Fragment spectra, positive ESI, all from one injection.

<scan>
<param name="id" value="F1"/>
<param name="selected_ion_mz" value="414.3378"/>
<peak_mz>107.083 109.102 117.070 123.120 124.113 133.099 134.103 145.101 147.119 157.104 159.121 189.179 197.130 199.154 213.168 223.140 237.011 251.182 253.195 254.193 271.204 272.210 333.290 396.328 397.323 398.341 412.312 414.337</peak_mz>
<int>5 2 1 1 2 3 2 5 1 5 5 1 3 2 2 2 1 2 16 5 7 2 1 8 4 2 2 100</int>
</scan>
The ion is C27H44NO2+. A better scan would help confirm this. Retention time: 204 s.

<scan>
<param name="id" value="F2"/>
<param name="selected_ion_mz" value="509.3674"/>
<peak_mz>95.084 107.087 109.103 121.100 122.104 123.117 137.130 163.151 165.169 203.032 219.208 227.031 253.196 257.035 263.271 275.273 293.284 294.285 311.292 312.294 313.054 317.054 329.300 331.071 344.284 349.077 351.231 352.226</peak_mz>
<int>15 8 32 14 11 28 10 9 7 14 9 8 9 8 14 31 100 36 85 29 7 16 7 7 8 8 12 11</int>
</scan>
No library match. Formula: undetermined. Small ions: 163.151 C12H19+, 109.103 C8H13+, 107.087 C8H11+. Retention time: 207 s.

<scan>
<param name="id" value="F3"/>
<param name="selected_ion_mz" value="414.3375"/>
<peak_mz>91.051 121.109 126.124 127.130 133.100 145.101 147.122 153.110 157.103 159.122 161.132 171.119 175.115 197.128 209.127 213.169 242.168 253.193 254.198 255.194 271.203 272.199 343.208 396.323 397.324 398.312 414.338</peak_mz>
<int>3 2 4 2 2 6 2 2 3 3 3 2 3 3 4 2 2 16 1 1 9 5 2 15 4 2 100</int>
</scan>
The ion is C27H44NO2+. A better scan would help confirm this. Retention time: 207 s.

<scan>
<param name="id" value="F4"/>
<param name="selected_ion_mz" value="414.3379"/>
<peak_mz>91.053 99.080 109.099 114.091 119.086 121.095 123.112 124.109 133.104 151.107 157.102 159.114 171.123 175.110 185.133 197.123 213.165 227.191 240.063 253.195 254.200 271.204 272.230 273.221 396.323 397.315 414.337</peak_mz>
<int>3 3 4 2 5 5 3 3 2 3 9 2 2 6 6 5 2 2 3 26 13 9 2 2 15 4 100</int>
<assignment>"C7H7+" "C6H11O+" "" "C6H12NO+" "C9H11+" "" "" "" "C10H13+" "" "C12H13+" "" "" "" "C14H17+" "" "C16H21+" "" "" "C19H25+" "" "C19H27O+" "" "C19H29O+" "" "C27H41O2+" "precursor"</assignment>
</scan>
Ion C27H44NO2+, likely [M+H]+ of C27H43NO2; structure open. Likely class: Steroids and steroid derivatives. Retention time: 210 s.
Candidates for C27H43NO2 [M+H]+, with the chance of each: 0.38 Solasodine, CC1CCC2(NC1)OC1CC3C4CC=C5CC(O)CCC5(C)C4CCC3(C)C1C2C; 0.17 CC1CCNC2(C1)OC1CC3C4CC=C5CC(O)CCC5(C)C4CCC3(C)C1C2C; 0.09 CC1CCC2(NC1)OC1CC3C4C=CC5CC(O)CCC5(C)C4CCC3(C)C1C2C; 0.04 CC1CCC2(NC1)OC1CC3C4CC=C5CC(O)CCC5(C)C4CCC3C1(C)C2C; 0.32 something else

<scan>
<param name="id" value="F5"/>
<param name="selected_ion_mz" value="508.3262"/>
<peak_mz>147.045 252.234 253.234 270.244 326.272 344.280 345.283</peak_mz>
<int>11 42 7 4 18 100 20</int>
<assignment>"C9H7O2+" "C16H30NO+" "" "C16H32NO2+" "C19H36NO3+" "C19H38NO4+" ""</assignment>
</scan>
Ion formula probably C28H46NO7+. Retention time: 217 s.

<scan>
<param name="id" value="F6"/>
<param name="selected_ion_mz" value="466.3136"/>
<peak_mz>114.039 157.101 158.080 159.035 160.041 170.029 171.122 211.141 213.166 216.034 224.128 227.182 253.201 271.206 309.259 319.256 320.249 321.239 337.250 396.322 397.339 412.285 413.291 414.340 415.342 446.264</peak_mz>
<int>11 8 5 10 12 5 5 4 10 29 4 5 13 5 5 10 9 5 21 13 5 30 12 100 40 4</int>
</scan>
Ion formula probably C26H44NO6+. A better scan would help confirm this. Much of the strong signal is not assigned to this ion. Retention time: 220 s.

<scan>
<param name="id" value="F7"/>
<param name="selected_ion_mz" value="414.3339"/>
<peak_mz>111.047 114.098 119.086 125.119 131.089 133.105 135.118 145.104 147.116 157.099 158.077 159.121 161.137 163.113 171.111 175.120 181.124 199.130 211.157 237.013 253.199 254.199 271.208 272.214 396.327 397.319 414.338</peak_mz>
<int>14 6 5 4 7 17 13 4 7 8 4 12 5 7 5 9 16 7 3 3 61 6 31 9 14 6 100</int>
<assignment>"" "" "C9H11+" "" "" "" "C10H15+" "" "" "" "" "" "" "C11H15O+" "" "" "C11H17O2+" "" "" "" "C19H25+" "" "C19H27O+" "" "C27H42NO+" "" "precursor"</assignment>
</scan>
Ion C27H44NO2+, likely [M+H]+ of C27H43NO2; structure open. Likely class: Steroids and steroid derivatives. Retention time: 220 s.
Candidates for C27H43NO2 [M+H]+, with the chance of each: 0.28 Solasodine, CC1CCC2(NC1)OC1CC3C4CC=C5CC(O)CCC5(C)C4CCC3(C)C1C2C; 0.09 CC1CCNC2(C1)OC1CC3C4CC=C5CC(O)CCC5(C)C4CCC3(C)C1C2C; 0.08 CC1CCC2(NC1)OC1CC3C4C=CC5CC(O)CCC5(C)C4CCC3(C)C1C2C; 0.55 something else

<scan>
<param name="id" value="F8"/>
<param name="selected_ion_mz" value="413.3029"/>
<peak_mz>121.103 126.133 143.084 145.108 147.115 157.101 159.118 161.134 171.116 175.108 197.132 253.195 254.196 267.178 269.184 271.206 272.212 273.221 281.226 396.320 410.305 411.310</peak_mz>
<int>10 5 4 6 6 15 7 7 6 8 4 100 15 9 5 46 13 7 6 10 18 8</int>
<assignment>"C9H13+" "" "" "" "" "C12H13+" "C12H15+" "C12H17+" "C13H15+" "" "C15H17+" "C19H25+" "" "C19H23O+" "" "C19H27O+" "" "C19H29O+" "C21H29+" "" "" ""</assignment>
</scan>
The ion is C27H41O3+. Likely class: Steroids and steroid derivatives. A better scan would help confirm this. Retention time: 229 s.

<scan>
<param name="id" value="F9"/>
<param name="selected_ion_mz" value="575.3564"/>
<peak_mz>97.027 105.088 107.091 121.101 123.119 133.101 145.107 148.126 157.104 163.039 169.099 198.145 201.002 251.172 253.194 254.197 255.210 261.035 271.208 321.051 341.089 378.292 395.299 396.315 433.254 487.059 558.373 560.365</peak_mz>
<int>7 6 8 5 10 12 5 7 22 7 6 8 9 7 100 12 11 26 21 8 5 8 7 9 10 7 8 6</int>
<assignment>"C5H5O2+" "" "" "C9H13+" "C9H15+" "C10H13+" "" "" "" "C9H7O3+" "" "" "C7H5O7+" "" "C19H25+" "" "C19H27+" "" "C19H27O+" "" "" "" "C27H39O2+" "" "" "" "" ""</assignment>
</scan>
Ion formula probably C33H51O8+. A better scan would help confirm this. Retention time: 230 s.
Candidates for C33H50O8 [M+H]+, with the chance of each: 0.13 C=C1CCC2(OC1)OC1CC3C4CC=C5CC(OC6OC(CO)C(O)C(O)C6O)CCC5(C)C4CCC3(C)C1C2C; 0.87 something else

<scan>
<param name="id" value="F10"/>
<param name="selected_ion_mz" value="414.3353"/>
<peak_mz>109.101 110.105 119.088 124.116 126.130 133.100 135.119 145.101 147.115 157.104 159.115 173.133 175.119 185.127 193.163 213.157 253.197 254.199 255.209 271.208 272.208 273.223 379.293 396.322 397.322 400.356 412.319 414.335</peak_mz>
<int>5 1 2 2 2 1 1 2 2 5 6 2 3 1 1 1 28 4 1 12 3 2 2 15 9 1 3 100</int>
<assignment>"C8H13+" "" "C9H11+" "" "C8H16N+" "" "C10H15+" "C11H13+" "" "" "" "C13H17+" "" "" "" "" "C19H25+" "" "" "C19H27O+" "" "C19H29O+" "" "" "" "" "" "precursor"</assignment>
</scan>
The ion is C27H44NO2+. Likely class: Steroids and steroid derivatives. A better scan would help confirm this. Retention time: 234 s.

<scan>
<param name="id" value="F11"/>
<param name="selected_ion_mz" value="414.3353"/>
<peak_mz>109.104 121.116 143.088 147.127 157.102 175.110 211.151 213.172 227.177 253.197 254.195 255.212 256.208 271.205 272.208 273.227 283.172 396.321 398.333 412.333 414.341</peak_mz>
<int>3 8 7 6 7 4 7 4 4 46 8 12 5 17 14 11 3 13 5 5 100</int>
<assignment>"" "" "C11H11+" "" "C12H13+" "" "C16H19+" "" "" "C19H25+" "" "C19H27+" "C18H26N+" "C19H27O+" "" "" "" "" "" "" "precursor"</assignment>
</scan>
Ion C27H44NO2+, likely [M+H]+ of C27H43NO2; structure open. Likely class: Steroids and steroid derivatives. Retention time: 238 s.
Candidates for C27H43NO2 [M+H]+, with the chance of each: 0.34 Solasodine, CC1CCC2(NC1)OC1CC3C4CC=C5CC(O)CCC5(C)C4CCC3(C)C1C2C; 0.05 CC1CCNC2(C1)OC1CC3C4CC=C5CC(O)CCC5(C)C4CCC3(C)C1C2C; 0.04 CC1CCC2(NC1)OC1CC3C4C=CC5CC(O)CCC5(C)C4CCC3(C)C1C2C; 0.57 something else

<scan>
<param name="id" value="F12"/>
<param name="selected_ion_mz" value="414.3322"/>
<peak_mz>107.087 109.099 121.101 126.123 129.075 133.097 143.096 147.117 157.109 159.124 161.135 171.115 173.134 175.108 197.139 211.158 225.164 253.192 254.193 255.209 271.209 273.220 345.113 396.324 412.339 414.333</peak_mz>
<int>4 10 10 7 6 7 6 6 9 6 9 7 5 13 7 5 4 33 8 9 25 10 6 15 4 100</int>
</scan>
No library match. Formula candidates: C22H44N3O4+ 0.54. The first would be C22H43N3O4 as [M+H]+. If C22H44N3O4+: assigned ions: 396.324 C22H42N3O3+, 271.209 C19H27O+, 253.192 C14H25N2O2+, 225.164 C17H21+, 175.108 C7H15N2O3+, 173.134 C13H17+, 171.115 C8H15N2O2+, 161.135 C12H17+, 147.117 C11H15+, 133.097 C5H13N2O2+, 121.101 C9H13+, 107.087 C8H11+. Mass differences fit H2O to 396.324. Retention time: 241 s.

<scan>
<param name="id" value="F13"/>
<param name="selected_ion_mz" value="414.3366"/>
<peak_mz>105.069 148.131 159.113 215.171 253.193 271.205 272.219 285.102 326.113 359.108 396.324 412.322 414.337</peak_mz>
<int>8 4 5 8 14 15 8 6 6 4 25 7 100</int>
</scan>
The ion is C27H44NO2+. Retention time: 255 s.

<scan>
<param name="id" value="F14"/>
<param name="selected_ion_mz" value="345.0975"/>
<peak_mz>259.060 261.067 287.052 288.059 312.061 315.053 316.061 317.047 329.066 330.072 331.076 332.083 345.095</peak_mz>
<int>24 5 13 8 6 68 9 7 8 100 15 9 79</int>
<assignment>"C14H11O5+" "" "" "" "" "C16H11O7+" "" "" "C17H13O7+" "" "" "" "precursor"</assignment>
</scan>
[M+H]+ of C18H16O7: santin, COc1ccc(-c2oc3cc(O)c(OC)c(O)c3c(=O)c2OC)cc1, or an isomer much like it. Likely class: Flavonoids. A better scan would help confirm this. Retention time: 264 s.
Candidates for C18H16O7 [M+H]+, with the chance of each: 0.40 santin, COc1ccc(-c2oc3cc(O)c(OC)c(O)c3c(=O)c2OC)cc1; 0.60 something else

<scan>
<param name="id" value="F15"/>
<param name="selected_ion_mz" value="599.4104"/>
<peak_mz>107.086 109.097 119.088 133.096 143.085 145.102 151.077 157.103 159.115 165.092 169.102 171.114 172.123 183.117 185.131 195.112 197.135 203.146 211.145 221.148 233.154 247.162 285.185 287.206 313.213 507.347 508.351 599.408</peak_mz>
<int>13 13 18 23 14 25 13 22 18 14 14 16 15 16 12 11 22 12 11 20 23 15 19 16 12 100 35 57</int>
<assignment>"C8H11+" "" "C9H11+" "" "C11H11+" "C11H13+" "C9H11O2+" "C12H13+" "" "C10H13O2+" "C13H13+" "" "" "C14H15+" "" "" "C15H17+" "C14H19O+" "" "" "C15H21O2+" "" "C19H25O2+" "C19H27O2+" "" "C33H47O4+" "" "precursor"</assignment>
</scan>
The ion is C40H55O4+. Likely class: Prenol lipids. A better scan would help confirm this. Retention time: 324 s.

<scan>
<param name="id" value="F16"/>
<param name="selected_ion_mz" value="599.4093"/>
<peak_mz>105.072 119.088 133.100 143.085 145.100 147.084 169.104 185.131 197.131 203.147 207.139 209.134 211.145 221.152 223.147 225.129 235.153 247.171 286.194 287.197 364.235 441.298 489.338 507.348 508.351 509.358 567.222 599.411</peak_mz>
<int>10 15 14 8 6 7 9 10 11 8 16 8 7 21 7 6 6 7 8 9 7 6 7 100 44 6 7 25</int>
<assignment>"C8H9+" "C9H11+" "" "C11H11+" "" "" "C13H13+" "C14H17+" "C15H17+" "C14H19O+" "C13H19O2+" "C16H17+" "" "" "" "C16H17O+" "" "C16H23O2+" "" "" "" "C28H41O4+" "C33H45O3+" "C33H47O4+" "" "" "" "precursor"</assignment>
</scan>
Ion formula probably C40H55O4+. Likely class: Prenol lipids. A better scan would help confirm this. Retention time: 328 s.

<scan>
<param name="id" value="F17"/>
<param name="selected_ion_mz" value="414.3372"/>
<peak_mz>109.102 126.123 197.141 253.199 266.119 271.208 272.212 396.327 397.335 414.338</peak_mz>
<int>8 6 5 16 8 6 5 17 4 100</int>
<assignment>"C8H13+" "" "" "C19H25+" "" "C19H27O+" "" "C27H42NO+" "" "precursor"</assignment>
</scan>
[M+H]+ of C27H43NO2; best candidate, uncertain: Solasodine, CC1CCC2(NC1)OC1CC3C4CC=C5CC(O)CCC5(C)C4CCC3(C)C1C2C. Likely class: Steroids and steroid derivatives. Retention time: 329 s.
Candidates for C27H43NO2 [M+H]+, with the chance of each: 0.70 Solasodine, CC1CCC2(NC1)OC1CC3C4CC=C5CC(O)CCC5(C)C4CCC3(C)C1C2C; 0.04 CC1CCC2(NC1)OC1CC3C4CC=C5CC(O)CCC5(C)C4CCC3C1(C)C2C; 0.26 something else

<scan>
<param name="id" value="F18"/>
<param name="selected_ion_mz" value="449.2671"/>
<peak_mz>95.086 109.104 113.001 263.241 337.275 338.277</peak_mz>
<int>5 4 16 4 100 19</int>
<assignment>"C7H11+" "" "CH6O4P+" "C18H31O+" "C21H37O3+" ""</assignment>
</scan>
[M+H]+ of C22H41O7P; a weak lead is CCCCCC=CCC=CCCCCCCCC(=O)OCC(O)COP(=O)(O)OC or something close to it. Likely class: Glycerophospholipids. Retention time: 331 s.
Candidates for C22H41O7P [M+H]+, with the chance of each: 0.60 CCCCCC=CCC=CCCCCCCCC(=O)OCC(O)COP(=O)(O)OC; 0.04 CCCCCC=CCC=CCCCCCCCC(=O)OC(CO)COP(=O)(O)OC (in silico); 0.36 something else

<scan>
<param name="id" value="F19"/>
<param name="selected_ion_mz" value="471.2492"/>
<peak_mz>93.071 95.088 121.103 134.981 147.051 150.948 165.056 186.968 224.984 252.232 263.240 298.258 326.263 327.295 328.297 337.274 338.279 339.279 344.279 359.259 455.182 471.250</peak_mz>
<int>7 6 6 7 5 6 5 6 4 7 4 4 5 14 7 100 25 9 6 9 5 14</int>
<assignment>"C7H9+" "C7H11+" "C9H13+" "" "" "" "C9H9O3+" "" "" "" "C18H31O+" "" "" "C20H39O3+" "" "" "" "" "" "C21H36NaO3+" "" "precursor"</assignment>
</scan>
Ion C22H41NaO7P+, likely [M+Na]+ of C22H41O7P; structure open. Likely class: Glycerophospholipids. Retention time: 333 s.
Candidates for C22H41O7P [M+Na]+, with the chance of each: 0.48 CCCCCC=CCC=CCCCCCCCC(=O)OCC(O)COP(=O)(O)OC; 0.06 CCCCCC=CCC=CCCCCCCCC(=O)OC(CO)COP(=O)(O)OC (in silico); 0.46 something else

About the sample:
The study covers: Solanum lycopersicum, Capsicum annuum, Solanum umbelliferum
MS platform: micrOTOF-Q II
Material: leaf
Extract: ethyl acetate:methanol:water 2:2:1
Study: 3D Nightshades MTQ
Keywords: Plant, Metabolomics, Untargeted Metabolomics, GNPS, Nightshade
